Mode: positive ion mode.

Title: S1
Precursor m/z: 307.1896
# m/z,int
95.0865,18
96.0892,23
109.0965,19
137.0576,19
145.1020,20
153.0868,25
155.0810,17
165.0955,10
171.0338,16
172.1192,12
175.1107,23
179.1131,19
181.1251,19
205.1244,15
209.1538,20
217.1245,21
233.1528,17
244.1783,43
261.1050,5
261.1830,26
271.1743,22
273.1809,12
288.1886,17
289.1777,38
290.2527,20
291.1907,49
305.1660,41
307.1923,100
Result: Best ion formula, uncertain: C18H27O4+. Some main peaks are unassigned, so the spectrum may be mixed. RT = 281 s

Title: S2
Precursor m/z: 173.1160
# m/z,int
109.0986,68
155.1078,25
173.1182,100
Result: Composition C9H17O3+; not identified further. A better scan would help confirm this. RT = 251 s

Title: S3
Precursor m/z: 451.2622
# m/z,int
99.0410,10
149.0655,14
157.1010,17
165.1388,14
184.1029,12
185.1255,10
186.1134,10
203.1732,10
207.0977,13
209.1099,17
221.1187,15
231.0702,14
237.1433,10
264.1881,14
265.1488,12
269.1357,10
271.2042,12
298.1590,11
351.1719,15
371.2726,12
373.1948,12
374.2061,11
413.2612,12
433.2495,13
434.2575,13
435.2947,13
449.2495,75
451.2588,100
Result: Mass differences fit H2O to 433.2495. Low-mass fragments fit 165.1388 C10H17N2+, 157.1010 C12H13+. Ranked ion formulas (unconfirmed): C24H39N2O4S+ (score 0.30, explains 86%). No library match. RT = 293 s

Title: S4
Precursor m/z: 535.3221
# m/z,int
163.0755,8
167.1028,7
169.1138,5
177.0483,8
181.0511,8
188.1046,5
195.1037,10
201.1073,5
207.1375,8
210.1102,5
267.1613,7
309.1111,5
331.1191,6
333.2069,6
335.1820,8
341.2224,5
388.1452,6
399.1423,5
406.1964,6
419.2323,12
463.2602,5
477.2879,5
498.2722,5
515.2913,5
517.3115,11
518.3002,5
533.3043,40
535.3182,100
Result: Mass differences fit H2O to 517.3115. No confident formula. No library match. RT = 257 s

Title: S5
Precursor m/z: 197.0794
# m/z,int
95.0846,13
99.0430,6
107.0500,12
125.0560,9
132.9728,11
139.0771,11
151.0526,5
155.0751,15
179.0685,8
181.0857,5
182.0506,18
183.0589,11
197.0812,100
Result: Best ion formula, uncertain: C10H13O4+. A better scan would help confirm this. RT = 135 s

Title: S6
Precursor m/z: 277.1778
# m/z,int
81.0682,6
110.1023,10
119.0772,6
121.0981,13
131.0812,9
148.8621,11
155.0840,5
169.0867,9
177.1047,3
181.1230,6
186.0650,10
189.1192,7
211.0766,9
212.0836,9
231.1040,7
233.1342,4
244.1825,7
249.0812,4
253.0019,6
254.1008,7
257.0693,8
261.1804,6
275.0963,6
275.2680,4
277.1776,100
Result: Best ion formula, uncertain: C17H25O3+. A better scan would help confirm this. RT = 288 s

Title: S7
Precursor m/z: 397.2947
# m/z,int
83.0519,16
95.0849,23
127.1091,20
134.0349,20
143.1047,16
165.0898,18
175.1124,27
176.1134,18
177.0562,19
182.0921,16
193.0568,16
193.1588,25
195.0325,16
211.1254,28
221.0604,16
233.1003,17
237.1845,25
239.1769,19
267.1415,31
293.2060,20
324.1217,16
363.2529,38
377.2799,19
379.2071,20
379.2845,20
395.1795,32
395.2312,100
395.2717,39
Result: Best ion formula, uncertain: C23H41O5+. Some main peaks are unassigned, so the spectrum may be mixed. RT = 241 s

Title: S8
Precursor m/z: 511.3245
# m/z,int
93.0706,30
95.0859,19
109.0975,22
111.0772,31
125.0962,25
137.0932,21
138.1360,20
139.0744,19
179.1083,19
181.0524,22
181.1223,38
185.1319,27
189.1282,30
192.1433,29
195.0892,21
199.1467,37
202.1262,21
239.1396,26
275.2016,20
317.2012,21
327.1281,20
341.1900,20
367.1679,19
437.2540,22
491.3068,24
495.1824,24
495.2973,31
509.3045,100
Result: Low-mass fragments fit 95.0859 C7H11+, 93.0706 C7H9+. No confident formula. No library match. RT = 277 s

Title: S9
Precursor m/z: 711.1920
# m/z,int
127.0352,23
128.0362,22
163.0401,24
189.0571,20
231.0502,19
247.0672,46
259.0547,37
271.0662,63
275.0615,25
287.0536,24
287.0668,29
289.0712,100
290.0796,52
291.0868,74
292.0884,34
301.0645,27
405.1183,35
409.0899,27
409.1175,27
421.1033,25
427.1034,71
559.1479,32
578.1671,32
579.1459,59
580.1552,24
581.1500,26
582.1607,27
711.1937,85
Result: Best ion formula, uncertain: C35H35O16+. RT = 126 s.
Fragment ions: 711.1937 C35H35O16+ precursor; 581.1500 C26H29O15+; 579.1459 C30H27O12+; 559.1479 C27H27O13+; 427.1034 C22H19O9+; 421.1033 C27H17O5+; 409.0899 C22H17O8+; 405.1183 C20H21O9+; 291.0868 C15H15O6+; 289.0712 C15H13O6+; 287.0536 C15H11O6+; 275.0615 C7H15O11+; 271.0662 C8H15O10+; 247.0672 C6H15O10+; 231.0502 C9H11O7+

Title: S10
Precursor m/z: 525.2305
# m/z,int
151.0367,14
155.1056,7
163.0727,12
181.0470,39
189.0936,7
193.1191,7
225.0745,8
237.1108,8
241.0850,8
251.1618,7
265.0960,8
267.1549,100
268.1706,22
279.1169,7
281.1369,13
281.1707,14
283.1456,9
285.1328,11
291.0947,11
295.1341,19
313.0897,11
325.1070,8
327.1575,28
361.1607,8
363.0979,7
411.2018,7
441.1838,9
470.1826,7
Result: Best ion formula, uncertain: C26H37O11+. A better scan would help confirm this. Some main peaks are unassigned, so the spectrum may be mixed. RT = 180 s

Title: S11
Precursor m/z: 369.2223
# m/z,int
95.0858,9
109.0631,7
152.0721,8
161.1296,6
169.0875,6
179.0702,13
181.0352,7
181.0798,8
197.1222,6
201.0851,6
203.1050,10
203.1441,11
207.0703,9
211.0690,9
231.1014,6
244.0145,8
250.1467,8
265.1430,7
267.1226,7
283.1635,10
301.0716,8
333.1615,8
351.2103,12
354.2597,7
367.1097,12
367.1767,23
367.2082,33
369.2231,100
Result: Mass differences fit H2O to 351.2103. Low-mass fragments fit 95.0858 C7H11+. No confident formula. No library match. RT = 165 s

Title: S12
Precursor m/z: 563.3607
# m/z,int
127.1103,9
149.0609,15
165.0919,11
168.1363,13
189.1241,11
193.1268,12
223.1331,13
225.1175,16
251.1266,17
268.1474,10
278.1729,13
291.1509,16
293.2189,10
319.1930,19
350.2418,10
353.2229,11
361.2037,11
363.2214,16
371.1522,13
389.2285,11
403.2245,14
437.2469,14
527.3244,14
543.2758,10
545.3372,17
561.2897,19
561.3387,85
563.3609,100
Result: No confident formula. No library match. RT = 287 s

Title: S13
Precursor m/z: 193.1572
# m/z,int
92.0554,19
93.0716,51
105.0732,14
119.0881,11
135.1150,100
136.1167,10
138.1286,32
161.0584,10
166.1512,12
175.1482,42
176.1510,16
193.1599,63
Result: Best ion formula, uncertain: C13H21O+. A better scan would help confirm this. Some main peaks are unassigned, so the spectrum may be mixed. RT = 284 s

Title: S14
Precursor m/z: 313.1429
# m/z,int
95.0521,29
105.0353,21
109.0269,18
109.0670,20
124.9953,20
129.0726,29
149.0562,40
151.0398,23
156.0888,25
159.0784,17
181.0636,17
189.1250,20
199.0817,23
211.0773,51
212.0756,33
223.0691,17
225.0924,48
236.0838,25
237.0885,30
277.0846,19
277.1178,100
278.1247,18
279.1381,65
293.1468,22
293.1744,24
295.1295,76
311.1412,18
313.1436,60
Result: Likely formula C19H20O4 ([M+H]+, ion C19H21O4+). RT = 176 s

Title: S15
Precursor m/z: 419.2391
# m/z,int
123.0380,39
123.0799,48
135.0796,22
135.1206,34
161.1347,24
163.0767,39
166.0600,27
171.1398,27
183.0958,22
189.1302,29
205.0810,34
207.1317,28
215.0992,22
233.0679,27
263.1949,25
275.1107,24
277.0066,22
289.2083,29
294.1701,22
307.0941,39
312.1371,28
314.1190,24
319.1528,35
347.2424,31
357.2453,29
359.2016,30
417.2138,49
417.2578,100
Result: No confident formula. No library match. RT = 289 s

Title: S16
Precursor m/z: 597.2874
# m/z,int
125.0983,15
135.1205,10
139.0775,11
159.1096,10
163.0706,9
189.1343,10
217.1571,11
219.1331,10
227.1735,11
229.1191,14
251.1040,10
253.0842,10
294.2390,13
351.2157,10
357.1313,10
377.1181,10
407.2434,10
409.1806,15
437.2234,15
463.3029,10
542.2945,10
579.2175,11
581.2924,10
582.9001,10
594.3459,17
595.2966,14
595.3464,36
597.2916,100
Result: Composition C28H46NaO12+; not identified further. Another ion of the same compound would help confirm this. RT = 294 s

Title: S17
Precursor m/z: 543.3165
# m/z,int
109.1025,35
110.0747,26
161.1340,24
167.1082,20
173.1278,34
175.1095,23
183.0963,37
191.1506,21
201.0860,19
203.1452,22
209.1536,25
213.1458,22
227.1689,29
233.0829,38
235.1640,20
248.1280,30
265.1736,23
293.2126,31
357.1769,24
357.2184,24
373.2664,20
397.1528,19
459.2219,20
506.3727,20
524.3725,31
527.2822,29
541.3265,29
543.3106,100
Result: Best ion formula, uncertain: C28H47O10+. Another ion of the same compound would help confirm this. Some main peaks are unassigned, so the spectrum may be mixed. RT = 298 s

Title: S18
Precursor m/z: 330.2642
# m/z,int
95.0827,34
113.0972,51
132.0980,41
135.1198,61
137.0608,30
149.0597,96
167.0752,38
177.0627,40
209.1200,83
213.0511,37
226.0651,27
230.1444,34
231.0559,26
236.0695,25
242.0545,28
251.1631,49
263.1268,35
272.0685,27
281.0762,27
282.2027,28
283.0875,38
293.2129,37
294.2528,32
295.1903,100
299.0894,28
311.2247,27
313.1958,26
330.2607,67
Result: Low-mass fragments fit 113.0972 C7H13O+. No confident formula. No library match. RT = 232 s

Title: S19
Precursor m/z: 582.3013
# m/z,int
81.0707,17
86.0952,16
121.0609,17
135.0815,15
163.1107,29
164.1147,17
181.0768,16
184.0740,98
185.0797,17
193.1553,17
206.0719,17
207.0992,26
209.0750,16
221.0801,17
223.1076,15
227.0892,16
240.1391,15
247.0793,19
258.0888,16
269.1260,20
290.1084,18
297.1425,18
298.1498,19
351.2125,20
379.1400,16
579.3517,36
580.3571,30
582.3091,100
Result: Low-mass fragments fit 135.0815 C9H11O+, 86.0952 C5H12N+, 81.0707 C6H9+. No confident formula. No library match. RT = 230 s

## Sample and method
Acquired on: maXis
Run details: run type: blank
Data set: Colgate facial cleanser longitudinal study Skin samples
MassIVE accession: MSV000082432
